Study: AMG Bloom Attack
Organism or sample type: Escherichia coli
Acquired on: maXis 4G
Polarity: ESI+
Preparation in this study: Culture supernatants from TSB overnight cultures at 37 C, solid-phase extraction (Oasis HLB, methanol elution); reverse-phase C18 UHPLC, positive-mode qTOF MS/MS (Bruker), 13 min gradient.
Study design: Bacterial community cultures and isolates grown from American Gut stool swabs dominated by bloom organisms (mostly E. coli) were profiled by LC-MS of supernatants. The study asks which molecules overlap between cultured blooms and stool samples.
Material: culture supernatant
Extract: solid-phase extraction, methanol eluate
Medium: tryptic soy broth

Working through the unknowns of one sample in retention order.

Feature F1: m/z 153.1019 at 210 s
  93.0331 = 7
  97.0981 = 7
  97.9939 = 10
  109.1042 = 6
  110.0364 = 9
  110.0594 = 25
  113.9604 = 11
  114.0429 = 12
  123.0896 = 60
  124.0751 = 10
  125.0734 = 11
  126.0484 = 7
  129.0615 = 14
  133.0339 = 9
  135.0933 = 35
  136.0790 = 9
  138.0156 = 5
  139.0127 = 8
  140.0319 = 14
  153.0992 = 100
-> Mass differences fit CH2O to 123.0896. Small ions: 124.0751 C7H10NO+, 93.0331 C6H5O+. No confident formula. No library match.

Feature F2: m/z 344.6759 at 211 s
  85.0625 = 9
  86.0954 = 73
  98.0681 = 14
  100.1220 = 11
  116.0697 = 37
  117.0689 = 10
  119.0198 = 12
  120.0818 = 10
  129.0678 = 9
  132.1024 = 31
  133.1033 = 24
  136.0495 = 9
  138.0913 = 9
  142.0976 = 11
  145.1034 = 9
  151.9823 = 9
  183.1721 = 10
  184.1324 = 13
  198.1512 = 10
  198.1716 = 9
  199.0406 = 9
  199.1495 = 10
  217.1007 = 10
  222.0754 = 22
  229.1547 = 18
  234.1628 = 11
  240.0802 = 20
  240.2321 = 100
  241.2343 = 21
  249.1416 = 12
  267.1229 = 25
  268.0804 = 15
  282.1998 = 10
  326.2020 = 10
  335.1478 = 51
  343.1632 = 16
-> Small ions: 138.0913 C8H12NO+, 117.0689 C9H9+, 116.0697 C5H10NO2+, 86.0954 C5H12N+. Possible markers: 86.0954 (leucine or isoleucine immonium). No confident formula. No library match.

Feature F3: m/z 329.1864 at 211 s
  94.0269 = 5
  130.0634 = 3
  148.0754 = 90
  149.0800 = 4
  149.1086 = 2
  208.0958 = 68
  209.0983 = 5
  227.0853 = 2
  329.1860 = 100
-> C19H25N2O3+; most likely C19H24N2O3 as [M+H]+. No structure assigned. A better scan would help confirm this. (p = 0.78).
Fragment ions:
  m/z 148.0754 C9H10NO+ (C10H15NO2 lost)
  m/z 208.0958 C11H14NO3+ (C8H11N lost)
  m/z 329.1860 C19H25N2O3+ precursor

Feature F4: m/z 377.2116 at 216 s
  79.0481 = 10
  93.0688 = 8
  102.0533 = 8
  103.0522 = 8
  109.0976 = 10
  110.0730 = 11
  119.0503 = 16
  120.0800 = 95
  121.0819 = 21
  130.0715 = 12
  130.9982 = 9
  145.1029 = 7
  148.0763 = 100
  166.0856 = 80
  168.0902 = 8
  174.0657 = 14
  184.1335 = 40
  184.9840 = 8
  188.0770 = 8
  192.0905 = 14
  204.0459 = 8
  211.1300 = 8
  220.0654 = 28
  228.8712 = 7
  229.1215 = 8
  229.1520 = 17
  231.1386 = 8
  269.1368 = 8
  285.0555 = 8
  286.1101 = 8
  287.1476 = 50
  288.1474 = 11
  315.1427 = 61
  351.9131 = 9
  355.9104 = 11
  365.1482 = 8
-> Small ions: 120.0800 C8H10N+, 93.0688 C7H9+. Possible markers: 120.0800 (phenylalanine immonium). No confident formula. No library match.

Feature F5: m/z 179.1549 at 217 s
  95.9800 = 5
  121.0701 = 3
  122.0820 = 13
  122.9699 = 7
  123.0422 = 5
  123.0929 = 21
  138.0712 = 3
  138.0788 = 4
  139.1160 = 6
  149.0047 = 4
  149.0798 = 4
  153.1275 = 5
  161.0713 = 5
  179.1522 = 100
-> Composition C11H19N2+; not identified further. A better scan would help confirm this.

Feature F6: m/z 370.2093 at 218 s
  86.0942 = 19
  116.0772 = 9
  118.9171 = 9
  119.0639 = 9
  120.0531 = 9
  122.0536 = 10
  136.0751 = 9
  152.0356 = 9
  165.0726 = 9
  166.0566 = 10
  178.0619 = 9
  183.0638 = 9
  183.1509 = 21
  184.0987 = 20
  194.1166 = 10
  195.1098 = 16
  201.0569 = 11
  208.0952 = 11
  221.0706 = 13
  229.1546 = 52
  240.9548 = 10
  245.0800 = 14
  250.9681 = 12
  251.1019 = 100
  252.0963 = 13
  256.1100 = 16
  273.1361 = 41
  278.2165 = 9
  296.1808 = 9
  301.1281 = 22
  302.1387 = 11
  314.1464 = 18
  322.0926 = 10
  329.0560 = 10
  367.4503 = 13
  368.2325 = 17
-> Mass differences fit C4H8 to 314.1464. Small ions: 136.0751 C8H10NO+. No confident formula. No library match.

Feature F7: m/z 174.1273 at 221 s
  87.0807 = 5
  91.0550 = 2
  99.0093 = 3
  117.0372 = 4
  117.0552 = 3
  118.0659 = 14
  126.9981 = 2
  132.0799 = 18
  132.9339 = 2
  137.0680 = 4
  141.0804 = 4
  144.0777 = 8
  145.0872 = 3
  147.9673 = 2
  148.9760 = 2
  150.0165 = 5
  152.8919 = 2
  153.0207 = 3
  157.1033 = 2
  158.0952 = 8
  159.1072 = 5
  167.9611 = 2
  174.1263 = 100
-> C12H16N+; most likely C12H15N as [M+H]+. No structure assigned.

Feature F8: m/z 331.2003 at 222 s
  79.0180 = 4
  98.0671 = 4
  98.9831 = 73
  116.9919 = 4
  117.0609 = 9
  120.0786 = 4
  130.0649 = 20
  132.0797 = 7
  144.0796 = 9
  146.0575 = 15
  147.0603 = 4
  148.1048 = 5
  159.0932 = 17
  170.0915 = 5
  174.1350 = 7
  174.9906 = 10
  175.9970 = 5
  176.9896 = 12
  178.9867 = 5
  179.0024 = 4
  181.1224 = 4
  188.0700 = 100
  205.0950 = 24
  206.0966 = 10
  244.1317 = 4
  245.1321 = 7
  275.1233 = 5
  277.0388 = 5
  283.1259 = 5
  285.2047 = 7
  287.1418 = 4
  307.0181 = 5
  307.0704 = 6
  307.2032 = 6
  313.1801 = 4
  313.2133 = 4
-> Composition C19H27N2O3+; not identified further. A better scan would help confirm this. Some main peaks are unassigned, so the spectrum may be mixed.

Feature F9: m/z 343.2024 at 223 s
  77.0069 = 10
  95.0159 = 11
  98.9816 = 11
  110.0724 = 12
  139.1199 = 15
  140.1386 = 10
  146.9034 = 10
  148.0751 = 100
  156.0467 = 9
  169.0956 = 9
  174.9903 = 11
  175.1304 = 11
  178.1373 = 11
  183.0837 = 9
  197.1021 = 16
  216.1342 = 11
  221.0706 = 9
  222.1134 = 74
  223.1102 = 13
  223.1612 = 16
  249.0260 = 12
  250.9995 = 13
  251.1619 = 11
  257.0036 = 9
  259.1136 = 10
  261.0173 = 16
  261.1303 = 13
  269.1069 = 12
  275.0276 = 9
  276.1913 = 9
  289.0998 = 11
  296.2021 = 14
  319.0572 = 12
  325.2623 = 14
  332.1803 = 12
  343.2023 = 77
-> Formula candidates: C20H27N2O3+ (35% of fragment height). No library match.

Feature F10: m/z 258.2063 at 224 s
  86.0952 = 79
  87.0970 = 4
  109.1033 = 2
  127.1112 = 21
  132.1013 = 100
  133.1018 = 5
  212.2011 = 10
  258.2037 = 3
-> C14H28NO3+; most likely C14H27NO3 as [M+H]+. No structure assigned. Likely class: Carboxylic acids and derivatives. A better scan would help confirm this. (p = 0.80).
Fragment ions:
  m/z 86.0952 C5H12N+ (C9H16O3 lost)
  m/z 127.1112 C8H15O+ (C6H13NO2 lost)
  m/z 132.1013 C6H14NO2+ (C8H14O lost)
  m/z 258.2037 C14H28NO3+ precursor

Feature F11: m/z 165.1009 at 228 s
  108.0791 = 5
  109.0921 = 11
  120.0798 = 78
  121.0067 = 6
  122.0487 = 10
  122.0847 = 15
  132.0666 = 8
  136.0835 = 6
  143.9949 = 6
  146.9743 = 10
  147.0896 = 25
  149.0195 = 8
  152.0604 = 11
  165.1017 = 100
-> Mass differences fit H2O to 147.0896, CH3NO to 120.0798. Small ions: 120.0798 C8H10N+. Possible markers: 120.0798 (phenylalanine immonium). No confident formula. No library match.

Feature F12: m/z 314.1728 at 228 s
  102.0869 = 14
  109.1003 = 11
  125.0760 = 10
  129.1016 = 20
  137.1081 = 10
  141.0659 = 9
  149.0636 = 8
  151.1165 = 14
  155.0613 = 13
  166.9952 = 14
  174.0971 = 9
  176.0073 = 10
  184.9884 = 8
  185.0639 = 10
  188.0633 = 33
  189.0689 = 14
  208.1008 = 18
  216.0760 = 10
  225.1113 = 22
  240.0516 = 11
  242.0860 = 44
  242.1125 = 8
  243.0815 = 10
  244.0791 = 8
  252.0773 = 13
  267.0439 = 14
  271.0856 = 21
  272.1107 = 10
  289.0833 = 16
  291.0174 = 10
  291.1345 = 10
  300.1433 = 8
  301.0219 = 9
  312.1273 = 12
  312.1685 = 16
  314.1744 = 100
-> Small ions: 129.1016 C6H13N2O+, 109.1003 C8H13+. No confident formula. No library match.

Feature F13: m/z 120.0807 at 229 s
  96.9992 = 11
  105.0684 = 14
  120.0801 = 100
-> Composition C8H10N+; not identified further. May be an in-source fragment.

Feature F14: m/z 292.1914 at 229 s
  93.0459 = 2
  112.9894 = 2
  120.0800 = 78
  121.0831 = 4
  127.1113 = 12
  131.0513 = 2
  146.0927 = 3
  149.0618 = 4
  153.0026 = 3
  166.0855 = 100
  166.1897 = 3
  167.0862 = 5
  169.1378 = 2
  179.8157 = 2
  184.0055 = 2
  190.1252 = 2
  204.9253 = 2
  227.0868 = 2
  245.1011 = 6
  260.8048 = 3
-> C17H26NO3+; most likely C17H25NO3 as [M+H]+. No structure assigned. A better scan would help confirm this. (p = 0.91).
Fragment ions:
  m/z 120.0800 C8H10N+ (C9H16O3 lost)
  m/z 127.1113 C8H15O+ (C9H11NO2 lost)
  m/z 166.0855 C9H12NO2+ (C8H14O lost)
Ranked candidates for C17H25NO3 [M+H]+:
  Phe-C8:0, CCCCCCCC(=O)NC(Cc1ccccc1)C(=O)O, p=0.19
  CC(C)CCCCC(=O)NC(Cc1ccccc1)C(=O)O (in silico), p=0.03
  none of these, p=0.78

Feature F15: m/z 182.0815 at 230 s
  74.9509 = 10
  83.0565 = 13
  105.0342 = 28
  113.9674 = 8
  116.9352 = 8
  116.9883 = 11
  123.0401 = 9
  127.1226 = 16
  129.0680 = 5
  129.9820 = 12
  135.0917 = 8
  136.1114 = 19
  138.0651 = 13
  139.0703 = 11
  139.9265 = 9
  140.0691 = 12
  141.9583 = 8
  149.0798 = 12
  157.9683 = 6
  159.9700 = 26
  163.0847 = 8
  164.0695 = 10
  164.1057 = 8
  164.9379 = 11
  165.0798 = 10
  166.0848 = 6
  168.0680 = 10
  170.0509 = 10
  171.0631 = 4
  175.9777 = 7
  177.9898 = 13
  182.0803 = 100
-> Ion formula probably C9H12NO3+. May be an in-source fragment.

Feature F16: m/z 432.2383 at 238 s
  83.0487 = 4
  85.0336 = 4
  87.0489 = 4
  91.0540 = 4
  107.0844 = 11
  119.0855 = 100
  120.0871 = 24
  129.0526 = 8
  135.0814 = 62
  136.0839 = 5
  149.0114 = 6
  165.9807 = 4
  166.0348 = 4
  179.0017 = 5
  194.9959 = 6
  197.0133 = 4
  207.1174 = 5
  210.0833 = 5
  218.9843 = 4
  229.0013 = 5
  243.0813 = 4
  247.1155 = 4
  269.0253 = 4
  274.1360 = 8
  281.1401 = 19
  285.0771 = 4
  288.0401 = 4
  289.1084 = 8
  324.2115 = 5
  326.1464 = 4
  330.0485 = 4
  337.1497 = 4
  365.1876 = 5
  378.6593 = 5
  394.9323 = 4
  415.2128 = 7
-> Ion formula probably C23H31N5NaO2+. (p = 0.51).
Fragment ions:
  m/z 83.0487 C5H7O+
  m/z 107.0844 C8H11+
  m/z 119.0855 C9H11+
  m/z 166.0348 C5H4N5O2+
  m/z 281.1401 C18H19NO2+•
